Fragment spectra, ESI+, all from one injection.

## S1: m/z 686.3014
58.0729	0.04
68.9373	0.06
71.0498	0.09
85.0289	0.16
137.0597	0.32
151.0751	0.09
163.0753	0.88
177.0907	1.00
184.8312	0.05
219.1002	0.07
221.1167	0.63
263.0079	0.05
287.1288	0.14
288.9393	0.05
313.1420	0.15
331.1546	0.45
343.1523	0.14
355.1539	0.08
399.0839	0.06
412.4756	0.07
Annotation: Tentatively COc1cc(C2Oc3c(OC)cc(CCCOC4OC(CO)C(O)C(O)C4O)cc3C2COC2OC(C)C(O)C(O)C2O)ccc1O or a related isomer (C32H44O15, [M+NH4]+). Class: 2-arylbenzofuran flavonoids. tR 281 s.
Assigned peaks: 355.1539 C21H23O5+ | 331.1546 C19H23O5+ | 287.1288 C17H19O4+ | 221.1167 C13H17O3+ | 177.0907 C11H13O2+ | 163.0753 C10H11O2+ | 151.0751 C9H11O2+ | 137.0597 C8H9O2+ | 85.0289 C4H5O2+ | 71.0498 C4H7O+
Possible structures for C32H44O15 [M+NH4]+ (probability): COc1cc(C2Oc3c(OC)cc(CCCO)cc3C2COC2OC(COC3OC(C)C(O)C(O)C3O)C(O)C(O)C2O)ccc1O (0.18) | COc1cc(C2Oc3c(OC)cc(CCCOC4OC(CO)C(O)C(O)C4O)cc3C2COC2OC(C)C(O)C(O)C2O)ccc1O (0.14) | COc1cc(C2Oc3c(OC)cc(CCCO)cc3C2COC2OC(CO)C(O)C(O)C2O)ccc1OC1OC(C)C(O)C(O)C1O (in silico) (0.06) | something else (0.62)

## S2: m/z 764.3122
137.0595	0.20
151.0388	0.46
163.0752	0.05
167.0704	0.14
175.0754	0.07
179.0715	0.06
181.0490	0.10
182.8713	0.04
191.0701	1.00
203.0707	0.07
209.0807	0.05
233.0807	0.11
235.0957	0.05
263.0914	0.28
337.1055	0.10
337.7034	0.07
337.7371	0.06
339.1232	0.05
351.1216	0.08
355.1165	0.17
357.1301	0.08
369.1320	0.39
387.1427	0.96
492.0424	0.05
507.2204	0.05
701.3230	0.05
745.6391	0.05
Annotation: Tentatively COc1cc(C2OC(c3cc(OC)c(OC(CO)C(O)c4ccc(OC5OC(CO)C(O)C(O)C5O)c(OC)c4)c(OC)c3)C3COCC23)ccc1O or a related isomer (C37H46O16, [M+NH4]+). Class: Lignan glycosides. tR 299 s.
Assigned peaks: 492.0424 C20H14NO14+ | 387.1427 C21H23O7+ | 339.1232 C20H19O5+ | 263.0914 C14H15O5+ | 235.0957 C13H15O4+ | 233.0807 C13H13O4+ | 209.0807 C11H13O4+ | 203.0707 C12H11O3+ | 191.0701 C11H11O3+ | 181.0490 C9H9O4+ | 175.0754 C11H11O2+ | 167.0704 C9H11O3+ | 163.0752 C10H11O2+ | 151.0388 C8H7O3+ | 137.0595 C8H9O2+

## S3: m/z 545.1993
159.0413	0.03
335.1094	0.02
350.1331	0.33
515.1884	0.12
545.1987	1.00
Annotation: Best ion formula, uncertain: C26H34NaO11+. tR 300 s.
Assigned peaks: 545.1987 precursor | 515.1884 C25H32NaO10+ | 350.1331 C16H23NaO7+• | 335.1094 C15H20NaO7+ | 159.0413 C8H8NaO2+

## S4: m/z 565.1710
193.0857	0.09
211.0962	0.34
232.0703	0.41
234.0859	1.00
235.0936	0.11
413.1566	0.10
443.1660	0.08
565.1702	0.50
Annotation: Likely formula C25H34O11S ([M+Na]+, ion C25H34NaO11S+). tR 293 s.
Assigned peaks: 565.1702 precursor | 413.1566 C21H26NaO7+ | 235.0936 C11H16NaO4+ | 234.0859 C11H15NaO4+• | 232.0703 C11H13NaO4+• | 211.0962 C11H15O4+ | 193.0857 C11H13O3+

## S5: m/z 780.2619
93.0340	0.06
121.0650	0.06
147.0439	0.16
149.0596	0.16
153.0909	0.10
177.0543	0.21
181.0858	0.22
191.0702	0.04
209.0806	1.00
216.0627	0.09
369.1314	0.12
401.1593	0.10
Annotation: Best ion formula, uncertain: C33H47O21+. What was isolated is the M+1 isotope of that ion. tR 300 s.

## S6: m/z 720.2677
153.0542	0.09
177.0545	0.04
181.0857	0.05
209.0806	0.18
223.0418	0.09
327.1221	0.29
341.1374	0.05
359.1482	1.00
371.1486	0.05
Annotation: Tentative formulas, best first: C29H47NNaO18+ 0.16. tR 282 s.

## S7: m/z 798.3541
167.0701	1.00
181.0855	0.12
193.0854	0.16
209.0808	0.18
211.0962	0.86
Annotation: Likely formula C38H52O17 ([M+NH4]+, ion C38H56NO17+). tR 302 s.
Assigned peaks: 211.0962 C11H15O4+ | 209.0808 C11H13O4+ | 193.0854 C11H13O3+ | 181.0855 C10H13O3+ | 167.0701 C9H11O3+

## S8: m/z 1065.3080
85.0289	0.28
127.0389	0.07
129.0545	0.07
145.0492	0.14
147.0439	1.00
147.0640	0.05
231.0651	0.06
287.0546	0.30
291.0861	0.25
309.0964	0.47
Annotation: Tentatively CC1OC(OCC2OC(Oc3c(-c4ccc(O)cc4)oc4cc(OC5OC(CO)C(O)C(OC(=O)C=Cc6ccc(O)cc6)C5O)cc(O)c4c3=O)C(O)C(O)C2OC2OC(CO)C(O)C(O)C2O)C(O)C(O)C1O or a related isomer (C48H56O27, [M+H]+). Class: Flavonoids. tR 299 s.
Assigned peaks: 309.0964 C15H17O7+ | 291.0861 C15H15O6+ | 287.0546 C15H11O6+ | 231.0651 C13H11O4+ | 147.0439 C9H7O2+ | 145.0492 C6H9O4+ | 129.0545 C6H9O3+ | 127.0389 C6H7O3+ | 85.0289 C4H5O2+

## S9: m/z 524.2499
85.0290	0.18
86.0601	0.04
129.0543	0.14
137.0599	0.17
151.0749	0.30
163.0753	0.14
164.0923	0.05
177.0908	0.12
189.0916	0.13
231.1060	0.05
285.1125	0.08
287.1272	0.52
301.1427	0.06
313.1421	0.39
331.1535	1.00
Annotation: [M+NH4]+ of C26H34O10; probably Icariside E4, COc1cc(C2Oc3c(OC)cc(CCCO)cc3C2CO)ccc1OC1OC(C)C(O)C(O)C1O or a near isomer. Class: 2-arylbenzofuran flavonoids. tR 289 s.
Assigned peaks: 331.1535 C19H23O5+ | 301.1427 C18H21O4+ | 287.1272 C17H19O4+ | 285.1125 C17H17O4+ | 189.0916 C12H13O2+ | 177.0908 C11H13O2+ | 164.0923 C6H14NO4+ | 163.0753 C10H11O2+ | 151.0749 C9H11O2+ | 137.0599 C8H9O2+ | 129.0543 C6H9O3+ | 85.0290 C4H5O2+
Possible structures for C26H34O10 [M+NH4]+ (probability): Icariside E4, COc1cc(C2Oc3c(OC)cc(CCCO)cc3C2CO)ccc1OC1OC(C)C(O)C(O)C1O (0.78) | COc1ccc(C2Oc3c(OC)cc(CCCO)cc3C2COC2OC(C)C(O)C(O)C2O)cc1O (0.05) | Dihydrodehydrodiconiferyl alcohol 9-O-, COc1cc(C2Oc3c(OC)cc(CCCO)cc3C2COC2OC(C)C(O)C(O)C2O)ccc1O (0.04) | something else (0.13)

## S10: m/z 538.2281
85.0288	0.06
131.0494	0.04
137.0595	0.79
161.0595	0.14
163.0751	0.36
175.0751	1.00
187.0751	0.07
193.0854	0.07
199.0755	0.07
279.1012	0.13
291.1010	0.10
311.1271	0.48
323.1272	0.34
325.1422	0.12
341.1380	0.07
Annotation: Tentatively COc1cc(C2Oc3c(OC)cc(C=CCO)cc3C2COC2OC(CO)C(O)C(O)C2O)ccc1O or a related isomer (C26H32O11, [M+NH4]+). Class: 2-arylbenzofuran flavonoids. tR 283 s.
Assigned peaks: 341.1380 C20H21O5+ | 311.1271 C19H19O4+ | 291.1010 C19H15O3+ | 279.1012 C18H15O3+ | 199.0755 C13H11O2+ | 193.0854 C11H13O3+ | 187.0751 C12H11O2+ | 175.0751 C11H11O2+ | 163.0751 C10H11O2+ | 161.0595 C10H9O2+ | 137.0595 C8H9O2+ | 131.0494 C9H7O+ | 85.0288 C4H5O2+
Possible structures for C26H32O11 [M+NH4]+ (probability): Dehydrodiconiferyl alcohol 4-O-beta-D-glucopyranoside, COc1cc(C2Oc3c(OC)cc(C=CCO)cc3C2CO)ccc1OC1OC(CO)C(O)C(O)C1O (0.30) | COc1cc(C2Oc3c(OC)cc(C=CCO)cc3C2COC2OC(CO)C(O)C(O)C2O)ccc1O (0.05) | COc1cc(C2Oc3c(OC)cc(C=CCOC4OC(CO)C(O)C(O)C4O)cc3C2CO)ccc1O (0.05) | something else (0.60)

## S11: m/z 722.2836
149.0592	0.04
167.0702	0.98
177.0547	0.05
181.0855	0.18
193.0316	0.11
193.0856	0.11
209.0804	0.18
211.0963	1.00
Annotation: Best ion formula, uncertain: C39H45KN3O8+. Another ion of the same compound would help confirm this. tR 298 s.
Assigned peaks: 211.0963 C11H15O4+ | 209.0804 C11H13O4+ | 193.0856 C11H13O3+ | 181.0855 C10H13O3+ | 177.0547 C10H9O3+ | 167.0702 C9H11O3+ | 149.0592 C9H9O2+

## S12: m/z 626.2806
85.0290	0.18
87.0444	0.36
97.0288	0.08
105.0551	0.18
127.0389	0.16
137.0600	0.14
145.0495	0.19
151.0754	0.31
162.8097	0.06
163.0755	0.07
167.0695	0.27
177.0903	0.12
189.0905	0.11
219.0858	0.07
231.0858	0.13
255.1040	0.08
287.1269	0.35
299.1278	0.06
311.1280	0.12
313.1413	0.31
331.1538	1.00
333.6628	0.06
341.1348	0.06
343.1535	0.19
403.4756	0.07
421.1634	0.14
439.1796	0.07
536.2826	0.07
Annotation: Best ion formula, uncertain: C30H44NO13+. tR 286 s.
Assigned peaks: 439.1796 C18H31O12+ | 343.1535 C20H23O5+ | 331.1538 C19H23O5+ | 311.1280 C19H19O4+ | 299.1278 C18H19O4+ | 287.1269 C17H19O4+ | 231.0858 C10H15O6+ | 219.0858 C9H15O6+ | 189.0905 C12H13O2+ | 177.0903 C11H13O2+ | 167.0695 C9H11O3+ | 163.0755 C10H11O2+ | 151.0754 C9H11O2+ | 145.0495 C6H9O4+ | 137.0600 C8H9O2+ | 127.0389 C6H7O3+ | 105.0551 C4H9O3+ | 97.0288 C5H5O2+ | 87.0444 C4H7O2+ | 85.0290 C4H5O2+

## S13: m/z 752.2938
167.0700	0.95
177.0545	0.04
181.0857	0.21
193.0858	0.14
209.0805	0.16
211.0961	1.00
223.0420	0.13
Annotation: Best ion formula, uncertain: C36H50NO14S+. tR 295 s.
Assigned peaks: 223.0420 C11H11O3S+ | 211.0961 C11H15O4+ | 209.0805 C11H13O4+ | 193.0858 C11H13O3+ | 181.0857 C10H13O3+ | 177.0545 C10H9O3+ | 167.0700 C9H11O3+

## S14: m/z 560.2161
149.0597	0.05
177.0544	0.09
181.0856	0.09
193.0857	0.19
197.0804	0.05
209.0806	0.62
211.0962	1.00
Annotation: Likely formula C25H34O11S ([M+NH4]+, ion C25H38NO11S+). Another ion of the same compound would help confirm this. tR 295 s.
Assigned peaks: 211.0962 C11H15O4+ | 209.0806 C11H13O4+ | 197.0804 C10H13O4+ | 193.0857 C11H13O3+ | 181.0856 C10H13O3+ | 177.0544 C10H9O3+ | 149.0597 C9H9O2+

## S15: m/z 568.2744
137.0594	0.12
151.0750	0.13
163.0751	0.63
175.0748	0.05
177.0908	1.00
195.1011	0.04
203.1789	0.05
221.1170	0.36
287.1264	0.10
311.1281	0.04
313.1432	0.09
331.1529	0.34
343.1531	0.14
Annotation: Best ion formula, uncertain: C28H42NO11+. tR 283 s.
Assigned peaks: 343.1531 C20H23O5+ | 313.1432 C19H21O4+ | 311.1281 C19H19O4+ | 221.1170 C13H17O3+ | 203.1789 C15H23+ | 195.1011 C11H15O3+ | 177.0908 C11H13O2+ | 175.0748 C11H11O2+ | 163.0751 C10H11O2+ | 151.0750 C9H11O2+ | 137.0594 C8H9O2+

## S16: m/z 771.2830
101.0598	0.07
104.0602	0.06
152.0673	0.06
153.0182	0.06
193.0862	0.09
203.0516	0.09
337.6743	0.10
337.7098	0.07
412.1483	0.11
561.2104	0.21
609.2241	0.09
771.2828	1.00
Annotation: Best ion formula, uncertain: C37H48NaO16+. tR 288 s.
Assigned peaks: 771.2828 precursor | 561.2104 C30H34NaO9+ | 412.1483 C21H25NaO7+• | 193.0862 C11H13O3+ | 153.0182 C7H5O4+ | 101.0598 C5H9O2+

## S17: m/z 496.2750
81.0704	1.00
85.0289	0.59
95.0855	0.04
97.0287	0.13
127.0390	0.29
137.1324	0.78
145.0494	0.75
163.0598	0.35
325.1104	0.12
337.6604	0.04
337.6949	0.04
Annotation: Tentatively Jasminoside N, CC(C)=CCCC(C)=CCOC1OC(COC2OC(CO)C(O)C(O)C2O)C(O)C(O)C1O or a related isomer (C22H38O11, [M+NH4]+). Class: Prenol lipids. tR 292 s.
Assigned peaks: 163.0598 C6H11O5+ | 145.0494 C6H9O4+ | 137.1324 C10H17+ | 127.0390 C6H7O3+ | 97.0287 C5H5O2+ | 95.0855 C7H11+ | 85.0289 C4H5O2+ | 81.0704 C6H9+
Possible structures for C22H38O11 [M+NH4]+ (probability): Jasminoside N, CC(C)=CCCC(C)=CCOC1OC(COC2OC(CO)C(O)C(O)C2O)C(O)C(O)C1O (0.12) | C=CC(C)(CCC=C(C)C)OC1OC(CO)C(OC2OC(CO)C(O)C(O)C2O)C(O)C1O (0.09) | CC(C)=CCCC(C)=CCOC1OC(CO)C(OC2OC(CO)C(O)C(O)C2O)C(O)C1O (0.06) | C=CC(C)(CCC=C(C)C)OC1OC(COC2OC(CO)C(O)C(O)C2O)C(O)C(O)C1O (in silico) (0.03) | something else (0.70)

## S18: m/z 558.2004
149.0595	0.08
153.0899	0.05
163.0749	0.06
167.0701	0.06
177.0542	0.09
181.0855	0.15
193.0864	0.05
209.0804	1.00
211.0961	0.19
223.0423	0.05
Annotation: Likely formula C25H32O11S ([M+NH4]+, ion C25H36NO11S+). tR 295 s.
Assigned peaks: 223.0423 C11H11O3S+ | 211.0961 C11H15O4+ | 209.0804 C11H13O4+ | 193.0864 C11H13O3+ | 181.0855 C10H13O3+ | 177.0542 C10H9O3+ | 167.0701 C9H11O3+ | 163.0749 C10H11O2+ | 149.0595 C9H9O2+

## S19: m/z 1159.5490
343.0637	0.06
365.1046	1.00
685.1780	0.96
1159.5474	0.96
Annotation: Best ion formula, uncertain: C54H88NaO25+. tR 297 s.
Assigned peaks: 1159.5474 precursor | 685.1780 C24H38NaO21+ | 365.1046 C12H22NaO11+ | 343.0637 C12H16NaO10+
Possible structures for C54H88O25 [M+Na]+ (probability): CC1(C)CCC2(C(=O)OC3OC(COC4OC(CO)C(O)C(O)C4O)C(O)C(O)C3O)CCC3(C)C(=CCC4C5(C)CC(O)C(OC6OC(CO)C(O)C(OC7OC(CO)C(O)C(O)C7O)C6O)C(C)(CO)C5CCC43C)C2C1 (0.05) | CC1OC(OC2C(O)C(CO)OC(OC3C(C(=O)O)OC(OC4CCC5(C)C(CCC6(C)C5CC=C5C7CC(C)(C)C(O)C(O)C7(CO)C(O)CC56C)C4(C)C)C(OC4OC(CO)C(O)C(O)C4O)C3O)C2O)C(O)C(O)C1O (0.04) | CC1(C)CCC2(C(=O)OC3OC(CO)C(O)C(O)C3O)CCC3(C)C(=CCC4C5(C)CC(O)C(OC6OC(CO)C(O)C(OC7OC(CO)C(O)C(OC8OC(CO)C(O)C(O)C8O)C7O)C6O)C(C)(CO)C5CCC43C)C2C1 (0.04) | something else (0.87)

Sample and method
Sample origin: Camellia japonica
MS platform: Orbitrap Fusion
Material: flower
Setting: botanical garden, adult live plants
Data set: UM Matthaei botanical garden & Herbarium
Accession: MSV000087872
